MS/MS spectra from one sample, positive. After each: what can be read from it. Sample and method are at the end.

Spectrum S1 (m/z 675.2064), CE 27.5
strong (>30%): 331.0804 [C17H15O7+]
medium (5-30%): 675.2056 [C36H35O13+ precursor] 328.1297 316.0572 [C16H12O7+•] 315.0491 [C16H11O7+] 270.0516
weak (<5%): 373.0919 329.0642 241.0488 153.0183
Tentative composition C36H35O13+. Confidence 0.51.

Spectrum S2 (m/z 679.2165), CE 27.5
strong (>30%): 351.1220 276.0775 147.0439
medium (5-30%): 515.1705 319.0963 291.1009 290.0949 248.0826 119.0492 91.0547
Candidate ion formulas, none certain: C39H35O11+, score 0.53. Top candidate: [M+H]+ of C39H34O11. Under C39H35O11+: fragment formulas: 515.1705 C30H27O8+, 351.1220 C21H19O5+, 319.0963 C20H15O4+, 291.1009 C19H15O3+, 147.0439 C9H7O2+, 119.0492 C8H7O+, 91.0547 C7H7+.

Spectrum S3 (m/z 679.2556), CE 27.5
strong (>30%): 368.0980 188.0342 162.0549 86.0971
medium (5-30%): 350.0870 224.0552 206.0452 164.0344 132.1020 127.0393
By mass alone: 132.1020 C6H14NO2+, 127.0393 C6H7O3+, 86.0971 C5H12N+. Candidate ion formulas, none certain: C28H43N2O17+, score 0.46.

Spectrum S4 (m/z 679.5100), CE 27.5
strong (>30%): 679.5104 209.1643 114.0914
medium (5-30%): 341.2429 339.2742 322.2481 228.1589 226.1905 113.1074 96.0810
By mass alone: 114.0914 C6H12NO+, 113.1074 C6H13N2+, 96.0810 C6H10N+. Candidate ion formulas, none certain: C36H67N6O6+, score 0.18.

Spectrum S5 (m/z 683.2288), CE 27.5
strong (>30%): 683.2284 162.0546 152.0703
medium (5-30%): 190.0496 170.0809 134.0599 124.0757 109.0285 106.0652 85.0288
Candidate ion formulas, none certain: C30H39N2O16+, score 0.83. Top candidate: [M+H]+ of C30H38N2O16. Under C30H39N2O16+: assigned ions: 190.0496 C10H8NO3+, 170.0809 C8H12NO3+, 162.0546 C9H8NO2+, 152.0703 C8H10NO2+, 134.0599 C8H8NO+, 124.0757 C7H10NO+, 109.0285 C6H5O2+, 106.0652 C7H8N+, 85.0288 C4H5O2+.

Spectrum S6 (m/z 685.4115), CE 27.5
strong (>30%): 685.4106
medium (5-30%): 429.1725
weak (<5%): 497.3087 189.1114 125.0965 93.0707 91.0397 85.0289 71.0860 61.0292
By mass alone: 125.0965 C8H13O+, 91.0397 C3H7O3+, 85.0289 C4H5O2+, 71.0860 C5H11+.

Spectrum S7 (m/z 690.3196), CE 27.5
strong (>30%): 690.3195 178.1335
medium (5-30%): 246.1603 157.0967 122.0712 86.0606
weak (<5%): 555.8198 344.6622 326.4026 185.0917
By mass alone: 122.0712 C6H8N3+, 86.0606 C4H8NO+.

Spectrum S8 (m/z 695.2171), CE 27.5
strong (>30%): 177.0543 [C10H9O3+] 145.0282 [C9H5O2+]
medium (5-30%): 339.1066 [C16H19O8+]
weak (<5%): 321.0963 149.0593 117.0335 81.0340
C32H39O17+; most likely C32H38O17 as [M+H]+. No structure assigned. Class: Cinnamic acids and derivatives. Confidence 0.92.
Chance of each structure for C32H38O17 [M+H]+: Securoside A, COc1cc(C=CC(=O)OCC2OC(OC3(CO)OC(CO)C(O)C3OC(=O)C=Cc3ccc(O)c(OC)c3)C(O)C(O)C2O)ccc1O (21%); COc1cc(C=CC(=O)OCC2OC(OC3(CO)OC(CO)C(OC(=O)C=Cc4ccc(O)c(OC)c4)C3O)C(O)C(O)C2O)ccc1O (3%); none of these (76%)

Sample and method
Study organism: Oryza sativa
Mass spectrometer: Q Exactive
Title: Reference metabolome of Oryza sativa, several tissues, redundant spectra removed
